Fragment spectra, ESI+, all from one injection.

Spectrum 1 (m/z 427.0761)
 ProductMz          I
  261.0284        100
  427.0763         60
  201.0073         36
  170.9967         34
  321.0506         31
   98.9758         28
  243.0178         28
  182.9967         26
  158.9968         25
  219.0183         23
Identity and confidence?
Likely metal adduct ion.

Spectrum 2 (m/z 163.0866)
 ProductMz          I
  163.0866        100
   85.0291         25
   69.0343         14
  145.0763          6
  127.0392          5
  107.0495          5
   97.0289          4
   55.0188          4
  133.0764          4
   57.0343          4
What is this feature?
Ion C9H11N2O+, likely [M+H]+ of C9H10N2O; structure open.

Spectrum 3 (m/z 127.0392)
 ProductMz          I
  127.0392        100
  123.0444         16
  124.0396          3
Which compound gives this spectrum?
The ion is C6H7O3+. This scan alone may not settle the call.

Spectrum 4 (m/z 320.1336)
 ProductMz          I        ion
  123.0443        100  C7H7O2+
  198.0973          3
  204.8505          2
Best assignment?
Ion formula probably C13H22NO8+.

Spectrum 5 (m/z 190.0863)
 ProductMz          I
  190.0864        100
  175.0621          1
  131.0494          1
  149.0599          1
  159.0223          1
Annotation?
The ion is C11H12NO2+.

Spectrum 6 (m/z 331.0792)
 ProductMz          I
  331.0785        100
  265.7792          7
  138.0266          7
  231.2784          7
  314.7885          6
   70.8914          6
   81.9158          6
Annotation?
The ion is C12H20KO8+. Another ion of the same compound would help confirm this.

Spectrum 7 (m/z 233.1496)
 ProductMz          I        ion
   74.0608        100  C3H8NO+
  132.1022         21 C6H14NO2+
   86.0973         16  C5H12N+
   56.0503         11   C3H6N+
  187.1443         10 C9H19N2O2+ (CH2O2 lost)
  233.1502          9 C10H21N2O4+ (precursor)
   73.9112          5
  215.1393          5 C10H19N2O3+ (H2O lost)
  101.0719          3
  115.8780          3
Which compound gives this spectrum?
Ion C10H21N2O4+, likely [M+H]+ of C10H20N2O4; structure open. Likely class: Carboxylic acids and derivatives.
Possible structures for C10H20N2O4 [M+H]+ (probability): Threonylleucine, CC(C)CC(NC(=O)C(N)C(C)O)C(=O)O 0.30; Thr-Ile, CCC(C)C(NC(=O)C(N)C(C)O)C(=O)O 0.10; other 0.60

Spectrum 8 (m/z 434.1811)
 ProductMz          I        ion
  434.1816        100 C22H28NO8+ (precursor)
  107.0496         72   C7H7O+
  272.1283         50 C16H18NO3+
  255.1018         44 C16H15O3+
  161.0599         23 C10H9O2+
  145.0652          8  C10H9O+
  123.0446          7  C7H7O2+
  143.0498          6  C10H7O+
   85.0289          6  C4H5O2+
  237.0931          5
Best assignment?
Tentatively OCC1OC(Oc2ccc(CC3NCCc4cc(O)c(O)cc43)cc2)C(O)C(O)C1O or a related isomer (C22H27NO8, [M+H]+). Likely class: Isoquinolines and derivatives.
Possible structures for C22H27NO8 [M+H]+ (probability): OCC1OC(Oc2ccc(CC3NCCc4cc(O)c(O)cc43)cc2)C(O)C(O)C1O 0.53; other 0.47

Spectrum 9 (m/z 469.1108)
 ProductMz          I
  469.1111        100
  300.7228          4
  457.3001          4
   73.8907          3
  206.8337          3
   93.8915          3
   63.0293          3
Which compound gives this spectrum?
The ion is C19H26KO11+. Another ion of the same compound would help confirm this.

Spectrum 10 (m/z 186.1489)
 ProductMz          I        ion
   70.0659        100   C4H8N+
  168.1384          5 C10H18NO+ (H2O lost)
  186.1489          5 C10H20NO2+ (precursor)
Which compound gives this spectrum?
Ion C10H20NO2+, likely [M+H]+ of C10H19NO2; structure open.

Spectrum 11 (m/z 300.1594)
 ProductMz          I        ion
  300.1595        100 C18H22NO3+ (precursor)
   58.0660         50 C3H8N+ dimethyliminium
  107.0495         15 C7H7O+ hydroxybenzyl
  255.1013          6 C16H15O3+ (C2H7N lost)
  161.0598          5 C10H9O2+
  257.1172          2 C16H17O3+ (C2H5N lost)
  123.0443          2  C7H7O2+
  121.0651          2
  145.0648          2
  143.0491          2
What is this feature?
Likely C[N+]1(C)CCc2cc(O)c(O)cc2C1Cc1ccc(O)cc1 (C18H22NO3, [M]+). Likely class: Isoquinolines and derivatives.
Possible structures for C18H22NO3 [M]+ (probability): C[N+]1(C)CCc2cc(O)c(O)cc2C1Cc1ccc(O)cc1 0.75; other 0.25

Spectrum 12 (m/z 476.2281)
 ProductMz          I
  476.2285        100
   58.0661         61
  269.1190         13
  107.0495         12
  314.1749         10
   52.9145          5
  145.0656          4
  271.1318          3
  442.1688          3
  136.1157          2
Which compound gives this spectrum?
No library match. No confident formula. Neutral losses: C6H10O5 to 314.1749. Low-mass fragments fit 107.0495 C7H7O+.

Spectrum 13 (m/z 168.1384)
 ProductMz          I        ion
   70.0660        100 C4H8N+ (C6H10O lost)
  168.1385          3 C10H18NO+ (precursor)
What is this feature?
The ion is C10H18NO+. Another ion of the same compound would help confirm this.

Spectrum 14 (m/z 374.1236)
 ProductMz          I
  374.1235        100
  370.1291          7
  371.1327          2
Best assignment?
Ion formula probably C19H20NO7+. This scan alone may not settle the call.

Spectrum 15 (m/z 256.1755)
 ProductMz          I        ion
   89.0604        100 C4H9O2+ (piece *CCOCCO)
  239.1493         79 C10H23O6+ (NH3 lost)
  133.0863         65 C6H13O3+ (piece *CCOCCOCCO)
  161.2007         37
  107.0303         27
  152.8625         25
Identity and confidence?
Likely pentaethylene glycol, OCCOCCOCCOCCOCCO (C10H22O6, [M+NH4]+). Likely class: Organooxygen compounds.
Possible structures for C10H22O6 [M+NH4]+ (probability): pentaethylene glycol, OCCOCCOCCOCCOCCO 0.87; other 0.13

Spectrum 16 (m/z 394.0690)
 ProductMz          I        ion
  216.0426        100 C10H11KNO2+
  394.0690         57 C19H17KNO6+ (precursor)
  217.0324         12
  234.0444          8
  252.0554          7
  199.0608          7 C9H11O5+
  178.0871          3
  348.9128          3
   57.0830          2
Identity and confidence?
Ion C19H17KNO6+, likely [M+K]+ of C19H17NO6; structure open. Another ion of the same compound would help confirm this.

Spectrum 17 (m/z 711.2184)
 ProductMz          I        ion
  356.1132        100 C19H18NO6+
  178.0866         15 C10H12NO2+
  295.0605         14 C17H11O5+
  277.0495          8 C17H9O4+
  307.0602          4 C18H11O5+
  265.0497          4 C16H9O4+
  249.0547          2
  164.0712          2
Best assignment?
Ion C38H35N2O12+, likely [2M+H]+ of C19H17NO6; structure open. Another ion of the same compound would help confirm this.

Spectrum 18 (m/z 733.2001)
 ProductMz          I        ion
  200.0685        100 C10H11NNaO2+
  378.0951         42 C19H17NNaO6+
  178.0866         11 C10H12NO2+
  201.0172          2
What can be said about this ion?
Ion C38H34N2NaO12+, likely [2M+Na]+ of C19H17NO6; structure open. Another ion of the same compound would help confirm this.

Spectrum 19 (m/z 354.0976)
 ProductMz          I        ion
  177.0184        100  C9H5O4+
  354.0975         44 C19H16NO6+ (precursor)
  177.0784          6
Identity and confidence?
Ion formula probably C19H16NO6+.

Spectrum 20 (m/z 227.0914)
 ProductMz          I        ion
  181.0498        100 C9H9O4+ (C2H6O lost)
  155.0705         80 C8H11O3+ (piece *c1cc(OC)c(O)c(OC)c1)
  140.0468         44 C7H8O3+•
   73.0293         34  C3H5O2+
  209.0812         30 C11H13O4+ (H2O lost)
  227.0919         15 C11H15O5+ (precursor)
  123.0443         11  C7H7O2+
   55.0187          6   C3H3O+
   50.0370          4
  132.9383          3
What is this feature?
Likely COc1cc(C(=O)CCO)cc(OC)c1O (C11H14O5, [M+H]+).
Possible structures for C11H14O5 [M+H]+ (probability): COc1cc(C(=O)CCO)cc(OC)c1O 0.73; other 0.27

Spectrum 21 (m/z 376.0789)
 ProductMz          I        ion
  199.0607        100 C9H11O5+
  376.0784         16 C19H15NNaO6+ (precursor)
What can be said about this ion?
Ion formula probably C19H15NNaO6+. Another ion of the same compound would help confirm this.

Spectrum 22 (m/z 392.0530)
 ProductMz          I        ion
  215.0345        100 C12H7O4+
  392.0528         23 C19H15KNO6+ (precursor)
  149.0238          4
Annotation?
Ion formula probably C19H15KNO6+. Another ion of the same compound would help confirm this.

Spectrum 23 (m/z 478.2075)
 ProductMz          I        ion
  192.1021        100 C11H14NO2+
  478.2083         52 C24H32NO9+ (precursor)
  316.1544         11 C18H22NO4+
  123.0446          6  C7H7O2+
  175.0761          6 C11H11O2+
  285.1132          5 C17H17O4+
  177.0786          4
   85.0290          3
Identity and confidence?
Tentatively COc1cc2c(cc1OC1OC(CO)C(O)C(O)C1O)C(Cc1ccc(O)c(O)c1)N(C)CC2 or a related isomer (C24H31NO9, [M+H]+).
Possible structures for C24H31NO9 [M+H]+ (probability): COc1cc2c(cc1OC1OC(CO)C(O)C(O)C1O)C(Cc1ccc(O)c(O)c1)N(C)CC2 0.07; COc1cc2c(cc1O)C(Cc1ccc(OC3OC(CO)C(O)C(O)C3O)c(O)c1)N(C)CC2 (in silico) 0.05; COc1cc2c(cc1O)CCN(C)C2Cc1ccc(OC2OC(CO)C(O)C(O)C2O)c(O)c1 (in silico) 0.04; COc1cc2c(cc1O)C(Cc1ccc(O)c(OC3OC(CO)C(O)C(O)C3O)c1)N(C)CC2 (in silico) 0.03; other 0.81

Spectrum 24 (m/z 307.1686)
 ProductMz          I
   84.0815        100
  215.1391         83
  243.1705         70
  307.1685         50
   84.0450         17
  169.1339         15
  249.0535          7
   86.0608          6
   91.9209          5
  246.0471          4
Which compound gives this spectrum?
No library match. Ranked ion formulas (unconfirmed): C13H27N2O4S+ 0.80. If right, neutral C13H26N2O4S, [M+H]+. If C13H27N2O4S+: assigned ions: 243.1705 C12H23N2O3+, 215.1391 C10H19N2O3+, 169.1339 C9H17N2O+, 86.0608 C4H8NO+, 84.0815 C5H10N+, 84.0450 C4H6NO+.

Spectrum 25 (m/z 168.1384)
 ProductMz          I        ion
   70.0660        100 C4H8N+ (C6H10O lost)
  168.1386         47 C10H18NO+ (precursor)
   91.0549         13 C7H7+ (C3H11NO lost)
   81.0707         12 C6H9+ (C4H9NO lost)
  151.1120          7 C10H15O+ (NH3 lost)
   67.0551          4    C5H7+
  109.0654          3
  150.1281          3
  123.1173          3
  105.0705          2
Identity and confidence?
Ion C10H18NO+, likely [M+H]+ of C10H17NO; structure open.

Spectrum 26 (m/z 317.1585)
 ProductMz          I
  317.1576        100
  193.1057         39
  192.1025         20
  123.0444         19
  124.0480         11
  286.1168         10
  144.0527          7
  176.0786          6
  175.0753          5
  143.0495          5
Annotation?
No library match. No confident formula. Neutral losses: CH5N to 286.1168. Low-mass fragments fit 123.0444 C7H7O2+.

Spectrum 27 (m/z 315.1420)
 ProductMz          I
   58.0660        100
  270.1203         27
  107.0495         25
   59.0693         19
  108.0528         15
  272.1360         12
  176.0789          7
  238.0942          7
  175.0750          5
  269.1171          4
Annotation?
The ion is C18H20NO4+. The selected precursor is its M+1 isotope peak.

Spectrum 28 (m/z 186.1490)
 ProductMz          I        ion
   70.0660        100   C4H8N+
  168.1385          6 C10H18NO+ (H2O lost)
  186.1491          3 C10H20NO2+ (precursor)
Annotation?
Ion C10H20NO2+, likely [M+H]+ of C10H19NO2; structure open.

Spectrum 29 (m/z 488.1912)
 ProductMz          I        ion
  488.1921        100 C25H30NO9+ (precursor)
  326.1391         85 C19H20NO4+
  178.0865         59 C10H12NO2+
  151.0756         13 C9H11O2+
  176.0710          7 C10H10NO2+
  149.0597          6  C9H9O2+
  119.0498          3
  311.1140          3
  379.7971          2
  171.7915          2
What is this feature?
Tentatively COc1ccc2c(c1OC1OC(CO)C(O)C(O)C1O)CN1CCc3cc4c(cc3C1C2)OCO4 or a related isomer (C25H29NO9, [M+H]+). Likely class: Protoberberine alkaloids and derivatives.

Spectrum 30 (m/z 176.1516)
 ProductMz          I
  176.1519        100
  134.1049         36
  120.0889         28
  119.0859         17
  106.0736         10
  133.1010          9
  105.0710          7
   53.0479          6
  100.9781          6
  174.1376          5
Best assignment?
The ion is C13H19+. The selected precursor is its M+1 isotope peak.

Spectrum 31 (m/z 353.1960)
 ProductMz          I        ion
  191.1431        100 C13H19O+
  353.1971         19 C19H29O6+ (precursor)
  173.1326         17  C13H17+
   69.0343         10   C4H5O+
   85.0292          8  C4H5O2+
  107.0861          7   C8H11+
  135.0808          6  C9H11O+
   69.0707          6    C5H9+
  133.1012          6  C10H13+
  121.1016          5   C9H13+
What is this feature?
Ion formula probably C19H29O6+.

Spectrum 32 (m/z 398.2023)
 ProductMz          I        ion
  115.0395        100  C5H7O3+
  133.0500         70  C5H9O4+
   97.0289         65  C5H5O2+
   85.0294         43  C4H5O2+
   69.0344         41   C4H5O+
   87.0447         31  C4H7O2+
  145.0500         22  C6H9O4+
   69.0707         19    C5H9+
  111.0810         18  C7H11O+
  259.0816         18
Best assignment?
Tentatively 3-Methyl-3-butenyl apiosyl-(1->6)-glucoside, C=C(C)CCOC1OC(COC2OCC(O)(CO)C2O)C(O)C(O)C1O or a related isomer (C16H28O10, [M+NH4]+).
Possible structures for C16H28O10 [M+NH4]+ (probability): 3-Methyl-3-butenyl apiosyl-(1->6)-glucoside, C=C(C)CCOC1OC(COC2OCC(O)(CO)C2O)C(O)C(O)C1O 0.10; other 0.90

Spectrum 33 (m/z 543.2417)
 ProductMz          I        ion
  543.2422        100 C24H40NaO12+ (precursor)
  335.0948         16 C11H20NaO10+
  485.2006          5 C21H34NaO11+ (C3H6O lost)
  437.0537          2
  342.9171          2
   74.0950          2
  140.0779          2
   74.8810          2
Which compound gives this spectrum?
Ion formula probably C24H40NaO12+.

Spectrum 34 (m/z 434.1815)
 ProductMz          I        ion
  434.1817        100 C22H28NO8+ (precursor)
  107.0498         42   C7H7O+
  272.1283         41 C16H18NO3+
  255.1018         30 C16H15O3+
  143.0494          9  C10H7O+
  161.0600          8 C10H9O2+
  123.0444          7  C7H7O2+
   85.0293          6  C4H5O2+
  145.0651          5  C10H9O+
  164.0718          5 C9H10NO2+
What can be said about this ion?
Tentatively OCC1OC(Oc2ccc(CC3NCCc4cc(O)c(O)cc43)cc2)C(O)C(O)C1O or a related isomer (C22H27NO8, [M+H]+).
Possible structures for C22H27NO8 [M+H]+ (probability): OCC1OC(Oc2ccc(CC3NCCc4cc(O)c(O)cc43)cc2)C(O)C(O)C1O 0.53; other 0.47
